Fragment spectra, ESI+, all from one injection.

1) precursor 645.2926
    295.107 43% [C17H15N2O3+]
    297.123 9% [C17H17N2O3+]
    315.128 12% [C12H19N4O6+]
    462.203 37%
    469.290 7%
    494.228 39%
    581.236 100% [C33H33N4O6+]
    582.245 17%
    599.245 10% [C33H35N4O7+]
    613.261 30% [C34H37N4O7+]
Tentative composition C35H41N4O8+.

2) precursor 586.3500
    104.107 72% [C5H14NO+]
    184.072 100% [C5H15NO4P+]
    297.121 8%
    298.124 9% [C21H16NO+]
    300.129 6%
    550.326 16% [C30H49NO6P+]
    558.266 4%
    568.338 92% [C30H51NO7P+]
    569.338 10%
Likely formula C30H52NO8P ([M+H]+, ion C30H53NO8P+). A better scan would help confirm this.

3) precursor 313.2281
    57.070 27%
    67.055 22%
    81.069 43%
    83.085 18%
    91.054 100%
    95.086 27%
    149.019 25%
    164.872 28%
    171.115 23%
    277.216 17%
Fragments with one fitting formula: 95.086 C7H11+, 91.054 C7H7+, 83.085 C6H11+, 81.069 C6H9+, 67.055 C5H7+, 57.070 C4H9+. Commonly read as 91.054 (benzyl or tropylium), though other structures fit. Tentative formulas, best first: C20H29N2O+ (score 0.22, explains 80%). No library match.

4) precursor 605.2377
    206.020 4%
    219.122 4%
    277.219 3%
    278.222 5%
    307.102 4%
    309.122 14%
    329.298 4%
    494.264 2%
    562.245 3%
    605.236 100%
Formula: undetermined. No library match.

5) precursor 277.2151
    43.055 85% [C3H7+]
    57.070 44% [C4H9+]
    71.086 42% [C5H11+]
    81.070 42% [C6H9+]
    93.071 53%
    107.086 42% [C8H11+]
    119.084 48%
    121.100 100%
    131.085 38% [C10H11+]
    133.102 40% [C10H13+]
The ion is C18H29O2+.

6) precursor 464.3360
    90.055 47% [C3H8NO2+]
    172.094 10%
    192.108 20%
    205.122 15% [C13H17O2+]
    206.122 10%
    288.201 20%
    321.255 25% [C24H33+]
    339.266 32% [C24H35O+]
    428.315 100% [C27H42NO3+]
    429.318 15%
Tentatively Alanine conjugated chenodeoxycholic acid, CC(NC(=O)CCC(C)C1CCC2C3C(O)CC4CC(O)CCC4(C)C3CCC12C)C(=O)O or a related isomer (C27H45NO5, [M+H]+).

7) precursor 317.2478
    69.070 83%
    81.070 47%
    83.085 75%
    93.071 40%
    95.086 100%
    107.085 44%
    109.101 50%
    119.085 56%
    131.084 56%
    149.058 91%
Tentative formulas, best first: C21H33O2+ (score 0.86, explains 82%); C18H37O2S+ (score 0.09, explains 78%). Assuming C21H33O2+: main product ions: 149.058 C9H9O2+, 119.085 C9H11+, 109.101 C8H13+, 107.085 C8H11+, 95.086 C7H11+, 93.071 C7H9+, 83.085 C6H11+, 81.070 C6H9+, 69.070 C5H9+. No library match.

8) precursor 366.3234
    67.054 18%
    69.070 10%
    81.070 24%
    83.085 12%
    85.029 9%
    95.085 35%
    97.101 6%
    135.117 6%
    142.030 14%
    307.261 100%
Fragments with one fitting formula: 135.117 C10H15+, 97.101 C7H13+, 95.085 C7H11+, 85.029 C4H5O2+, 83.085 C6H11+, 81.070 C6H9+, 69.070 C5H9+, 67.054 C5H7+. Formula: undetermined. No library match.

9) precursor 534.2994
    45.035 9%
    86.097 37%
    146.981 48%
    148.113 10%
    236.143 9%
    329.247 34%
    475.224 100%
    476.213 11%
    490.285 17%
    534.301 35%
Losses from the precursor: C3H9N to 475.224. Fragments with one fitting formula: 86.097 C5H12N+, 45.035 C2H5O+. Commonly read as 86.097 (leucine or isoleucine immonium), though other structures fit. Formula: undetermined. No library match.

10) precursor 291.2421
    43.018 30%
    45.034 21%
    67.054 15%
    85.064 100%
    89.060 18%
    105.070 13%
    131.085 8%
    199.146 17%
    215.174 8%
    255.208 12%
Fragments with one fitting formula: 131.085 C10H11+, 105.070 C8H9+, 89.060 C4H9O2+, 67.054 C5H7+, 45.034 C2H5O+, 43.018 C2H3O+. Commonly read as 89.060 (polyethylene glycol unit), though other structures fit. Tentative formulas, best first: C18H31N2O+ (score 0.49, explains 68%). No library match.

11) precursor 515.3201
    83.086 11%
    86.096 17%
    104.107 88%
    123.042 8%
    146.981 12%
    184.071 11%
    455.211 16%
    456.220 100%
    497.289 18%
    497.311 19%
Losses from the precursor: H2O to 497.311. Fragments with one fitting formula: 104.107 C5H14NO+, 86.096 C5H12N+, 83.086 C6H11+. Commonly read as 104.107 (choline), though other structures fit. Formula: undetermined. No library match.

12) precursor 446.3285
    55.056 6%
    60.081 8% [C3H10N+]
    67.054 9% [C5H7+]
    85.028 42% [C4H5O2+]
    90.055 6% [C3H8NO2+]
    159.115 6%
    203.174 6%
    339.269 8% [C24H35O+]
    428.320 10%
    446.328 100% [C27H44NO4+ (precursor)]
Tentative composition C27H44NO4+. Another ion of the same compound would help confirm this.

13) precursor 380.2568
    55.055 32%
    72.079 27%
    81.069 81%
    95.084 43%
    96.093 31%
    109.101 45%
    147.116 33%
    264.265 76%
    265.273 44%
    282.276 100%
Fragments with one fitting formula: 147.116 C11H15+, 109.101 C8H13+, 81.069 C6H9+, 55.055 C4H7+. Formula: undetermined. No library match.

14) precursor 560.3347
    104.107 69% [C5H14NO+]
    128.107 10% [C7H14NO+]
    184.072 100% [C5H15NO4P+]
    339.176 5%
    384.326 6% [C26H42NO+]
    492.277 6%
    501.257 42% [C25H42O8P+]
    536.211 5%
    542.330 7%
    560.331 42% [C28H51NO8P+ (precursor)]
A weak lead: PC 20:3, C28H50NO8P, [M+H]+.

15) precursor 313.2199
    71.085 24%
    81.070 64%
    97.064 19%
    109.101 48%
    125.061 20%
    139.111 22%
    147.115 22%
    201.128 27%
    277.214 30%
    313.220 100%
Fragments with one fitting formula: 109.101 C8H13+, 81.070 C6H9+, 71.085 C5H11+. Formula: undetermined. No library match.

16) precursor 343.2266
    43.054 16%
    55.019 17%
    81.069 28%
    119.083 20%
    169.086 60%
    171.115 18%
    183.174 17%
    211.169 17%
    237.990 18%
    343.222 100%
Fragments with one fitting formula: 55.019 C3H3O+, 43.054 C3H7+. Formula: undetermined. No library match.

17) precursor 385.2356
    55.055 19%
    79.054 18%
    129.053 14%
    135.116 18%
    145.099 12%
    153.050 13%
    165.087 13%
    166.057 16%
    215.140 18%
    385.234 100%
Fragments with one fitting formula: 79.054 C6H7+, 55.055 C4H7+. Formula: undetermined. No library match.

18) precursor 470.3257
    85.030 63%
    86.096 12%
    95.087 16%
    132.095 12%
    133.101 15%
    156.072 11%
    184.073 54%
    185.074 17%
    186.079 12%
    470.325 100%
Fragments with one fitting formula: 133.101 C10H13+, 86.096 C5H12N+, 85.030 C4H5O2+. Formula: undetermined. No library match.

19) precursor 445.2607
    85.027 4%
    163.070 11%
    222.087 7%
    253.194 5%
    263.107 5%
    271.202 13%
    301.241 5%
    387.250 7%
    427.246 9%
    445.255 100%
Formula: undetermined. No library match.

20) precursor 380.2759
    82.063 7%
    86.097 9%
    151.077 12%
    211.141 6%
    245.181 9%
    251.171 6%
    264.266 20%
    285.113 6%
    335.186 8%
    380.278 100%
Fragments with one fitting formula: 86.097 C5H12N+. Commonly read as 86.097 (leucine or isoleucine immonium), though other structures fit. Formula: undetermined. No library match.

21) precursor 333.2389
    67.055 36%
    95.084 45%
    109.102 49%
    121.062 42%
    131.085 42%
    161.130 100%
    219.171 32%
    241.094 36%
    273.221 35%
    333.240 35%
Fragments with one fitting formula: 109.102 C8H13+, 67.055 C5H7+. Tentative formulas, best first: C19H34NaO3+ (score 0.11, explains 79%). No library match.

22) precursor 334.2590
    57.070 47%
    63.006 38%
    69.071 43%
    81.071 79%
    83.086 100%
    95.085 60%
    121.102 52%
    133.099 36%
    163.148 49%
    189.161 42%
Tentative formulas, best first: C17H36NO5+ (score 0.75, explains 76%). If right, neutral C17H32O5, [M+NH4]+. Assuming C17H36NO5+: peaks explained: 163.148 C12H19+, 121.102 C9H13+, 95.085 C7H11+, 83.086 C6H11+, 81.071 C6H9+, 63.006 CH3O3+, 57.070 C4H9+. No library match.

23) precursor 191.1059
    43.054 49% [C3H7+]
    79.055 14% [C6H7+]
    103.055 70% [C8H7+]
    107.086 13% [C8H11+]
    117.069 13% [C9H9+]
    131.048 100% [C9H7O+]
    131.083 25%
    145.100 18% [C11H13+]
    149.057 69%
    191.104 31% [C12H15O2+ (precursor)]
Likely formula C12H14O2 ([M+H]+, ion C12H15O2+).

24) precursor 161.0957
    59.931 47%
    65.039 26% [C5H5+]
    77.038 28% [C6H5+]
    79.055 22% [C6H7+]
    91.054 84% [C7H7+]
    93.070 22% [C7H9+]
    100.957 22%
    105.070 100% [C8H9+]
    117.069 43% [C9H9+]
    119.086 33% [C9H11+]
Likely formula C11H12O ([M+H]+, ion C11H13O+).

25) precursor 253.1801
    43.055 100% [C3H7+]
    55.055 67% [C4H7+]
    67.054 51% [C5H7+]
    71.086 51% [C5H11+]
    81.070 54% [C6H9+]
    83.086 68% [C6H11+]
    95.086 52% [C7H11+]
    109.103 53%
    121.102 51% [C9H13+]
    133.099 50%
Likely formula C15H24O3 ([M+H]+, ion C15H25O3+).

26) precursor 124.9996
    41.039 4%
    43.018 4% [C2H3O+]
    45.034 59% [C2H5O+]
    55.054 6%
    79.054 5%
    80.973 41% [H2O3P+]
    98.984 100% [H4O4P+]
    125.000 6% [C2H6O4P+ (precursor)]
Likely formula C2H5O4P ([M+H]+, ion C2H6O4P+).
Structure candidates, most likely first: O=P1(O)OCCO1 as [M+H]+ 39%; 2-Hydroxyethyl phosphate, O=P(O)(O)OCCO as [M+H-H2O]+ 8%; other 53%

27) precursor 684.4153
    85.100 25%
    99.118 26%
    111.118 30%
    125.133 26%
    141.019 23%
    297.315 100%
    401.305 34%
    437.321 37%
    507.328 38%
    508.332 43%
Fragments with one fitting formula: 125.133 C9H17+, 111.118 C8H15+, 85.100 C6H13+. Formula: undetermined. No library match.

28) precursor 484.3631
    202.096 5%
    274.100 5%
    413.303 100% [C27H41O3+]
    414.307 8%
    431.315 39% [C27H43O4+]
    432.314 4%
    448.308 5%
Likely formula C27H46O6 ([M+NH4]+, ion C27H50NO6+). Class: Steroids and steroid derivatives. A better scan would help confirm this.
Structure candidates for C27H46O6 [M+NH4]+, most likely first: CC(CCC(O)C(C)C(=O)O)C1CCC2C3C(O)CC4CC(O)CCC4(C)C3CC(O)C12C 4%; CCC1C(O)C2C(CC(O)C3(C)C(C(C)CC(CO)C(=O)O)CCC23)C2(C)CCC(O)CC12 3%; CC(CC(O)CC(C)C1CCC2C3C(O)CC4CC(O)CCC4(C)C3CC(O)C12C)C(=O)O 3%; other 90%

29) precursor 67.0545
    40.019 9%
    41.039 100% [C3H5+]
    65.040 33%
    67.054 32% [C5H7+ (precursor)]
The ion is C5H7+. Possibly formed in the source.

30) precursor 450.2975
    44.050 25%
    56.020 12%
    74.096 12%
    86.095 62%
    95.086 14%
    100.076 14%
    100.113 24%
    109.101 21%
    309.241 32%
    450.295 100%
Fragments with one fitting formula: 109.101 C8H13+, 95.086 C7H11+, 86.095 C5H12N+, 74.096 C4H12N+, 44.050 C2H6N+. Commonly read as 86.095 (leucine or isoleucine immonium), though other structures fit. Formula: undetermined. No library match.

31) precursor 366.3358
    67.055 18% [C5H7+]
    69.070 32% [C5H9+]
    81.070 26% [C6H9+]
    85.028 34% [C4H5O2+]
    95.085 24% [C7H11+]
    109.101 9% [C8H13+]
    307.262 100% [C20H35O2+]
    308.266 9%
    325.145 6%
    366.335 37% [C23H44NO2+ (precursor)]
A weak lead: FA 18:2 ester of choline, C23H44NO2, [M]+.

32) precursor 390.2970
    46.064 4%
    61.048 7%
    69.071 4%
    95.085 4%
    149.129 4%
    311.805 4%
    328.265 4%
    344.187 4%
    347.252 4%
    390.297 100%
Fragments with one fitting formula: 95.085 C7H11+, 46.064 C2H8N+. Formula: undetermined. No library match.

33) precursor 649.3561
    85.039 2%
    104.105 3%
    161.096 3% [C11H13O+]
    173.089 3%
    231.176 3% [C16H23O+]
    328.227 3%
    365.202 2%
    473.323 50% [C27H46NaO5+]
    474.330 3%
    649.356 100% [C33H54NaO11+ (precursor)]
Tentative composition C33H54NaO11+.

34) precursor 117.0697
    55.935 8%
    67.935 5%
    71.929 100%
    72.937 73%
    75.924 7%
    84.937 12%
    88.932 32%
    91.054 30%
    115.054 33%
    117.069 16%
Tentative composition C9H9+. Possibly formed in the source. Much of the strong signal is not assigned to this ion.

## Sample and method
Source: Homo sapiens
Mass spectrometer: 6545 Q-TOF LC/MS
Study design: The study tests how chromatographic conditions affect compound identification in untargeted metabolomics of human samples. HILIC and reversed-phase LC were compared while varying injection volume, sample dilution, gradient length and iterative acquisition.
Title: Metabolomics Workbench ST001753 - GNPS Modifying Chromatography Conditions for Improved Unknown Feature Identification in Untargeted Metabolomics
